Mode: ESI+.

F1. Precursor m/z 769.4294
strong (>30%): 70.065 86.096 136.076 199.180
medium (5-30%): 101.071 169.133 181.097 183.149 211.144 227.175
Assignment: By mass alone: 169.133 C9H17N2O+, 136.076 C8H10NO+, 101.071 C4H9N2O+, 86.096 C5H12N+, 70.065 C4H8N+. Possible markers: 136.076 (tyrosine immonium), 86.096 (leucine or isoleucine immonium), 70.065 (proline immonium). Elutes at 4.3 min.

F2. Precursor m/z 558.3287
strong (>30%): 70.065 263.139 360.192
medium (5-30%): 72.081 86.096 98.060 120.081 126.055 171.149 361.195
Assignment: [M+H]+ of C29H43N5O6; probably CC(C)C(N)C(=O)NC(C(=O)N1CCCC1C(=O)N1CCCC1C(=O)NC(Cc1ccccc1)C(=O)O)C(C)C or a near isomer. Class: Polypeptides. Estimated probability 0.77. Elutes at 4.3 min.
Structure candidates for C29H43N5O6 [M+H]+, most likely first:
- 0.77 CC(C)C(N)C(=O)NC(C(=O)N1CCCC1C(=O)N1CCCC1C(=O)NC(Cc1ccccc1)C(=O)O)C(C)C
- 0.23 none of these
Peak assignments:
- 70.065 C4H8N+
- 72.081 C4H10N+
- 86.096 C5H12N+
- 98.060 C5H8NO+
- 120.081 C8H10N+
- 126.055 C6H8NO2+
- 171.149 C9H19N2O+
- 263.139 C14H19N2O3+
- 360.192 C19H26N3O4+

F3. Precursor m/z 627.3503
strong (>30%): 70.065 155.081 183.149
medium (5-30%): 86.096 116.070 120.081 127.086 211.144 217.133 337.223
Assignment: Tentatively Isoleucine, L-prolyl-phenylalanyl-prolylglycyl-prolyl-, CCC(C)C(NC(=O)C1CCCN1C(=O)CNC(=O)C1CCCN1C(=O)C(Cc1ccccc1)NC(=O)C1CCCN1)C(=O)O or a related isomer (C32H46N6O7, [M+H]+). Estimated probability 0.68. Elutes at 4.3 min.
Structure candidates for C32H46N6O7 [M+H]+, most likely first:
- 0.68 Isoleucine, L-prolyl-phenylalanyl-prolylglycyl-prolyl-, CCC(C)C(NC(=O)C1CCCN1C(=O)CNC(=O)C1CCCN1C(=O)C(Cc1ccccc1)NC(=O)C1CCCN1)C(=O)O
- 0.32 none of these
Peak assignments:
- 70.065 C4H8N+
- 86.096 C5H12N+
- 116.070 C5H10NO2+
- 120.081 C8H10N+
- 127.086 C6H11N2O+
- 155.081 C7H11N2O2+
- 183.149 C10H19N2O+
- 211.144 C11H19N2O2+
- 217.133 C13H17N2O+

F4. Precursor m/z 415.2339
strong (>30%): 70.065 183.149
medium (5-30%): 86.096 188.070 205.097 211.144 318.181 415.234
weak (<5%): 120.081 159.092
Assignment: Tentatively CCC(C)C(NC(=O)C1CCCN1)C(=O)NC(Cc1c[nH]c2ccccc12)C(=O)O or a related isomer (C22H30N4O4, [M+H]+). Estimated probability 0.53. Elutes at 4.4 min.
Structure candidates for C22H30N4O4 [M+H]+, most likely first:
- 0.23 CC(C)CC(NC(=O)C1CCCN1)C(=O)NC(Cc1c[nH]c2ccccc12)C(=O)O
- 0.10 CCC(C)C(NC(=O)C1CCCN1)C(=O)NC(Cc1c[nH]c2ccccc12)C(=O)O
- 0.67 none of these
Peak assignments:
- 70.065 C4H8N+
- 86.096 C5H12N+
- 183.149 C10H19N2O+
- 188.070 C11H10NO2+
- 205.097 C11H13N2O2+
- 211.144 C11H19N2O2+
- 318.181 C17H24N3O3+ loss of C5H7NO
- 415.234 C22H31N4O4+ precursor

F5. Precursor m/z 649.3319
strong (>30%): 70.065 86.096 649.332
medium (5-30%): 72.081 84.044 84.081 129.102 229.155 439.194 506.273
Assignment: Tentatively Isoleucine, L-prolyl-phenylalanyl-prolylglycyl-prolyl-, CCC(C)C(NC(=O)C1CCCN1C(=O)CNC(=O)C1CCCN1C(=O)C(Cc1ccccc1)NC(=O)C1CCCN1)C(=O)O or a related isomer (C32H46N6O7, [M+Na]+). Class: Polypeptides. This ion alone may not settle the call. Estimated probability 0.67. Elutes at 4.4 min.
Peak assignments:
- 70.065 C4H8N+
- 72.081 C4H10N+
- 84.044 C4H6NO+
- 84.081 C5H10N+
- 86.096 C5H12N+
- 129.102 C6H13N2O+
- 229.155 C11H21N2O3+
- 506.273 C26H37N5NaO4+
- 649.332 C32H46N6NaO7+ precursor

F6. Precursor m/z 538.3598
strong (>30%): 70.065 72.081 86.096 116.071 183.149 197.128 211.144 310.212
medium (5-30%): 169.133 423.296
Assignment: Tentatively CCC(C)C(NC(=O)C1CCCN1C(=O)C(CC(C)C)NC(=O)C(N)C(C)C)C(=O)N1CCCC1C(=O)O or a related isomer (C27H47N5O6, [M+H]+). Class: Polypeptides. Estimated probability 0.51. Elutes at 4.4 min.
Peak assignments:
- 70.065 C4H8N+
- 72.081 C4H10N+
- 86.096 C5H12N+
- 116.071 C5H10NO2+
- 169.133 C9H17N2O+
- 183.149 C10H19N2O+
- 197.128 C10H17N2O2+
- 211.144 C11H19N2O2+
- 310.212 C16H28N3O3+
- 423.296 C22H39N4O4+

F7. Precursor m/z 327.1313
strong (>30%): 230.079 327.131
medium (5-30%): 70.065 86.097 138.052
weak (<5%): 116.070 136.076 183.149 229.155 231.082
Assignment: [M+Na]+ of C16H20N2O4; probably CC(=O)NC(Cc1ccccc1)C(=O)N1CCCC1C(=O)O or a near isomer. Class: Carboxylic acids and derivatives. Estimated probability 0.71. Elutes at 4.4 min.
Structure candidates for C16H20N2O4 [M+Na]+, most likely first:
- 0.71 CC(=O)NC(Cc1ccccc1)C(=O)N1CCCC1C(=O)O
- 0.29 none of these
Peak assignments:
- 70.065 C4H8N+
- 86.097 C5H12N+
- 116.070 C5H10NO2+
- 138.052 C5H9NNaO2+
- 230.079 C11H13NNaO3+ loss of C5H7NO
- 327.131 C16H20N2NaO4+ precursor

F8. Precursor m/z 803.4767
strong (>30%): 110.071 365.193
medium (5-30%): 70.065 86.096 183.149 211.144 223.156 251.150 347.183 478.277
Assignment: By mass alone: 110.071 C5H8N3+, 86.096 C5H12N+, 70.065 C4H8N+. Possible markers: 110.071 (histidine immonium), 86.096 (leucine or isoleucine immonium), 70.065 (proline immonium). Elutes at 4.4 min.

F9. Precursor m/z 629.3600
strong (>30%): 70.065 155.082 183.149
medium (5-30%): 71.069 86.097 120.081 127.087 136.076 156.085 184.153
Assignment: By mass alone: 155.082 C7H11N2O2+, 136.076 C8H10NO+, 127.087 C6H11N2O+, 120.081 C8H10N+, 86.097 C5H12N+, 70.065 C4H8N+. Possible markers: 136.076 (tyrosine immonium), 120.081 (phenylalanine immonium), 86.097 (leucine or isoleucine immonium). Elutes at 4.5 min.

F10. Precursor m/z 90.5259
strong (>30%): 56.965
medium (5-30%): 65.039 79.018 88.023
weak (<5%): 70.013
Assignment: No annotation. Elutes at 4.5 min.

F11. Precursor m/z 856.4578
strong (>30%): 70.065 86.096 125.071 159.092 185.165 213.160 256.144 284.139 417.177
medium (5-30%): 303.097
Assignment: By mass alone: 159.092 C10H11N2+, 125.071 C6H9N2O+, 86.096 C5H12N+, 70.065 C4H8N+. Possible markers: 159.092 (tryptophan immonium), 86.096 (leucine or isoleucine immonium), 70.065 (proline immonium). Elutes at 4.5 min.

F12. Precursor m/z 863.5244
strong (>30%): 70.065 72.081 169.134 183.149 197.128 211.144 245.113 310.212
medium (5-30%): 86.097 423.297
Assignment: By mass alone: 169.134 C9H17N2O+, 86.097 C5H12N+, 72.081 C4H10N+, 70.065 C4H8N+. Possible markers: 86.097 (leucine or isoleucine immonium), 70.065 (proline immonium). Elutes at 4.6 min.

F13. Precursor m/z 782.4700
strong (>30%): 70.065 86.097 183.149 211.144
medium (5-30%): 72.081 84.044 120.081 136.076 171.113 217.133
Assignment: By mass alone: 171.113 C8H15N2O2+, 136.076 C8H10NO+, 120.081 C8H10N+, 86.097 C5H12N+, 84.044 C4H6NO+, 72.081 C4H10N+, 70.065 C4H8N+. Possible markers: 120.081 (phenylalanine immonium), 86.097 (leucine or isoleucine immonium), 70.065 (proline immonium). Elutes at 4.6 min.

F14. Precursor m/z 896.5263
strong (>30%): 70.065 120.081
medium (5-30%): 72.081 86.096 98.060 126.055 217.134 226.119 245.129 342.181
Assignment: C45H70N9O10+; most likely C45H69N9O10 as [M+H]+. No structure assigned. Estimated probability 0.75. Elutes at 4.6 min.
Peak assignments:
- 70.065 C4H8N+
- 72.081 C4H10N+
- 86.096 C5H12N+
- 98.060 C5H8NO+
- 120.081 C8H10N+
- 126.055 C6H8NO2+
- 217.134 C13H17N2O+
- 226.119 C10H16N3O3+
- 245.129 C14H17N2O2+
- 342.181 C19H24N3O3+

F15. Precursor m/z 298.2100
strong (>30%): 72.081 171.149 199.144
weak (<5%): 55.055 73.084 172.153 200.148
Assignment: By mass alone: 171.149 C9H19N2O+, 72.081 C4H10N+. Elutes at 4.8 min.

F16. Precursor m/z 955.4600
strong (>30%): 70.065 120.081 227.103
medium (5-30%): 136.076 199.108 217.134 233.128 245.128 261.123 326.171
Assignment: By mass alone: 136.076 C8H10NO+, 120.081 C8H10N+, 70.065 C4H8N+. Possible markers: 136.076 (tyrosine immonium), 120.081 (phenylalanine immonium), 70.065 (proline immonium). Elutes at 4.8 min.

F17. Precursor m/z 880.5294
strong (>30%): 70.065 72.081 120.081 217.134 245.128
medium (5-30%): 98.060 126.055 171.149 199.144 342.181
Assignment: By mass alone: 171.149 C9H19N2O+, 126.055 C6H8NO2+, 120.081 C8H10N+, 98.060 C5H8NO+, 72.081 C4H10N+, 70.065 C4H8N+. Possible markers: 120.081 (phenylalanine immonium), 70.065 (proline immonium). Elutes at 4.8 min.

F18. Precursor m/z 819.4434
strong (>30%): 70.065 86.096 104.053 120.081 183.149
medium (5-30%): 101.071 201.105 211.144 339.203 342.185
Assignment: By mass alone: 120.081 C8H10N+, 101.071 C4H9N2O+, 86.096 C5H12N+, 70.065 C4H8N+. Possible markers: 120.081 (phenylalanine immonium), 86.096 (leucine or isoleucine immonium), 70.065 (proline immonium). Elutes at 4.8 min.

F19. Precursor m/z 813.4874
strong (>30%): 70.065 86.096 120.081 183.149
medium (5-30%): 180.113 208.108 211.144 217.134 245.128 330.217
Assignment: By mass alone: 120.081 C8H10N+, 86.096 C5H12N+, 70.065 C4H8N+. Possible markers: 120.081 (phenylalanine immonium), 86.096 (leucine or isoleucine immonium), 70.065 (proline immonium). Elutes at 4.9 min.

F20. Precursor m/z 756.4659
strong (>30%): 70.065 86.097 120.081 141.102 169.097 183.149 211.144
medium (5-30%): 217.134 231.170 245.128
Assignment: C39H62N7O8+; most likely C39H61N7O8 as [M+H]+. No structure assigned. Estimated probability 0.89. Elutes at 4.9 min.
Peak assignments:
- 70.065 C4H8N+
- 86.097 C5H12N+
- 120.081 C8H10N+
- 141.102 C7H13N2O+
- 169.097 C8H13N2O2+
- 183.149 C10H19N2O+
- 211.144 C11H19N2O2+
- 217.134 C13H17N2O+
- 231.170 C11H23N2O3+
- 245.128 C14H17N2O2+

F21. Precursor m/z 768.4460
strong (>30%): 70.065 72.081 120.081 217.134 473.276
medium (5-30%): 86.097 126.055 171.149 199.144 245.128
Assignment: By mass alone: 171.149 C9H19N2O+, 126.055 C6H8NO2+, 120.081 C8H10N+, 86.097 C5H12N+, 72.081 C4H10N+, 70.065 C4H8N+. Possible markers: 120.081 (phenylalanine immonium), 86.097 (leucine or isoleucine immonium), 70.065 (proline immonium). Elutes at 5.0 min.

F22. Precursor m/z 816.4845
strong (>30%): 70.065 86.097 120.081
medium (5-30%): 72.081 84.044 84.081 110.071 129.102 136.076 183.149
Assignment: C39H67N7NaO10+; most likely C39H67N7O10 as [M+Na]+. No structure assigned. This ion alone may not settle the call. Estimated probability 0.81. Elutes at 5.0 min.
Peak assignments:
- 70.065 C4H8N+
- 72.081 C4H10N+
- 84.044 C4H6NO+
- 84.081 C5H10N+
- 86.097 C5H12N+
- 110.071 C5H8N3+
- 120.081 C8H10N+
- 129.102 C6H13N2O+
- 136.076 C8H10NO+
- 183.149 C10H19N2O+

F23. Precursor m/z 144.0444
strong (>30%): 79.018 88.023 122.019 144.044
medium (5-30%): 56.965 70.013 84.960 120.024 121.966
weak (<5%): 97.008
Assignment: Tentative composition C9H6NO+. Elutes at 5.1 min.

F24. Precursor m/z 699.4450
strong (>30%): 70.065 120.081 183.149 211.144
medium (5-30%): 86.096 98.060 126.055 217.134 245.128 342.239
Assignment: Tentative composition C37H59N6O7+. Estimated probability 0.76. Elutes at 5.1 min.
Peak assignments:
- 70.065 C4H8N+
- 86.096 C5H12N+
- 98.060 C5H8NO+
- 120.081 C8H10N+
- 126.055 C6H8NO2+
- 183.149 C10H19N2O+
- 211.144 C11H19N2O2+
- 217.134 C13H17N2O+
- 245.128 C14H17N2O2+
- 342.239 C17H32N3O4+

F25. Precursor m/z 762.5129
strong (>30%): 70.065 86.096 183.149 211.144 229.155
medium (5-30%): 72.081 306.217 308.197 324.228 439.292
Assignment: By mass alone: 86.096 C5H12N+, 72.081 C4H10N+, 70.065 C4H8N+. Possible markers: 86.096 (leucine or isoleucine immonium), 70.065 (proline immonium). Elutes at 5.2 min.

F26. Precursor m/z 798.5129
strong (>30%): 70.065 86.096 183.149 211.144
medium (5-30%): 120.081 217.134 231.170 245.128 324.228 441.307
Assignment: By mass alone: 120.081 C8H10N+, 86.096 C5H12N+, 70.065 C4H8N+. Possible markers: 120.081 (phenylalanine immonium), 86.096 (leucine or isoleucine immonium), 70.065 (proline immonium). Elutes at 5.2 min.

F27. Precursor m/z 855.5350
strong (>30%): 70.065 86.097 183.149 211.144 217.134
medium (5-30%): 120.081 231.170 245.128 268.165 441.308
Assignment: Tentative composition C44H71N8O9+. Estimated probability 0.85. Elutes at 5.3 min.
Peak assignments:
- 70.065 C4H8N+
- 86.097 C5H12N+
- 120.081 C8H10N+
- 183.149 C10H19N2O+
- 211.144 C11H19N2O2+
- 217.134 C13H17N2O+
- 231.170 C11H23N2O3+
- 245.128 C14H17N2O2+
- 268.165 C13H22N3O3+

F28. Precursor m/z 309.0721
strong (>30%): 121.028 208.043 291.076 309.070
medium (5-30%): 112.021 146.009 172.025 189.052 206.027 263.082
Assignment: By mass alone: 172.025 C6H6NO5+. Elutes at 5.3 min.

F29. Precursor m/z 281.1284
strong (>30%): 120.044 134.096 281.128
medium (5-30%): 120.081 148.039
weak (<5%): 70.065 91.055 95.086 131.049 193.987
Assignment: [M+H]+ of C17H16N2O2, probably cyclopeptine, CN1C(=O)c2ccccc2NC(=O)C1Cc1ccccc1. Class: Benzodiazepines. Estimated probability 0.82. Elutes at 5.3 min.
Structure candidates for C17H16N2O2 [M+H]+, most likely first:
- 0.82 cyclopeptine, CN1C(=O)c2ccccc2NC(=O)C1Cc1ccccc1
- 0.18 none of these
Peak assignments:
- 70.065 C4H8N+
- 120.044 C7H6NO+
- 120.081 C8H10N+ phenylalanine immonium
- 131.049 C9H7O+
- 134.096 C9H12N+
- 148.039 C8H6NO2+
- 281.128 C17H17N2O2+ precursor

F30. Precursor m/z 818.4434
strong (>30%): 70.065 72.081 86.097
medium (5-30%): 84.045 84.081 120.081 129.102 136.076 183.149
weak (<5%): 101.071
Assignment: By mass alone: 136.076 C8H10NO+, 129.102 C6H13N2O+, 120.081 C8H10N+, 86.097 C5H12N+, 84.081 C5H10N+, 84.045 C4H6NO+, 72.081 C4H10N+, 70.065 C4H8N+. Possible markers: 136.076 (tyrosine immonium), 120.081 (phenylalanine immonium), 86.097 (leucine or isoleucine immonium). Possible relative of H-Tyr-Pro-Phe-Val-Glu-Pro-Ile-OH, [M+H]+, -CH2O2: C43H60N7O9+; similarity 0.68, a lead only. Elutes at 5.4 min.

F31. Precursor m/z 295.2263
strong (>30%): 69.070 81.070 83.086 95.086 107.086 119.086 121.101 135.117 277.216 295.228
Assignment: Precursor loses H2O to 277.216. By mass alone: 135.117 C10H15+, 121.101 C9H13+, 119.086 C9H11+, 107.086 C8H11+, 95.086 C7H11+, 83.086 C6H11+, 81.070 C6H9+, 69.070 C5H9+. Elutes at 5.4 min.

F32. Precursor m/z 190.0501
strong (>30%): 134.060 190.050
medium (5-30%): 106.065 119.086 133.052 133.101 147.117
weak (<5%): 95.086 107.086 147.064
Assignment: Tentative composition C10H8NO3+. Elutes at 5.4 min.

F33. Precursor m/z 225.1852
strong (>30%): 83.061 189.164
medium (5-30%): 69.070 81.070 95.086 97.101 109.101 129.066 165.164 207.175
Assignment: Ion formula C14H25O2+; adduct and structure open. Estimated probability 1.00. Elutes at 5.4 min.
Peak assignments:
- 69.070 C5H9+
- 81.070 C6H9+
- 95.086 C7H11+
- 97.101 C7H13+
- 109.101 C8H13+
- 165.164 C12H21+ loss of C2H4O2
- 189.164 C14H21+ loss of 2 H2O
- 207.175 C14H23O+ loss of H2O

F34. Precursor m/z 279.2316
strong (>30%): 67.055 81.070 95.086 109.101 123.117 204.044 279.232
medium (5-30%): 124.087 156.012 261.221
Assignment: Precursor loses H2O to 261.221. Formula candidates: C18H31O2+ (score 0.90, explains 74%). Assuming C18H31O2+: fragment formulas: 261.221 C18H29O+, 123.117 C9H15+, 109.101 C8H13+, 95.086 C7H11+, 81.070 C6H9+, 67.055 C5H7+. Elutes at 5.5 min.

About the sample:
Source given for the study: food fermentation metagenome
MS platform: Q Exactive
Study design: Untargeted metabolomics of cheese-associated microbial cultures, including bacterial and fungal isolates grown alone and in co-culture with E. coli strains. The design includes monocultures and pairwise co-cultures plus solvent, wash and standard runs.
Preparation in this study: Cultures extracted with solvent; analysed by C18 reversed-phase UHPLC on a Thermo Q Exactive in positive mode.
Method: C18 RP-UHPLC positive, Q Exactive
Dataset: cheese cultures - Jan 2018
